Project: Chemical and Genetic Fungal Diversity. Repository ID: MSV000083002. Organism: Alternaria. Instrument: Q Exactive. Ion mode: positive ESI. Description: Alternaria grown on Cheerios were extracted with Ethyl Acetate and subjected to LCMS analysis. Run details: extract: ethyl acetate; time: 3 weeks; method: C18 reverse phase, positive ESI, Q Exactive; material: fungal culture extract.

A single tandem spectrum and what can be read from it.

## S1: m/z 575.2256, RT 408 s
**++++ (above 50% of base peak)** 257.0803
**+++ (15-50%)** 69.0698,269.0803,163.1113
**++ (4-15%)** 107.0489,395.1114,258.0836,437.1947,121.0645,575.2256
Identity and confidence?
Tentative formulas, best first: C33H35O9+ (95% of fragment height). If right, neutral C33H34O9, [M+H]+. Assuming C33H35O9+: fragment formulas: 437.1947 C26H29O6+, 395.1114 C22H19O7+, 269.0803 C16H13O4+, 257.0803 C15H13O4+, 163.1113 C11H15O+, 121.0645 C8H9O+, 107.0489 C7H7O+, 69.0698 C5H9+. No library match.
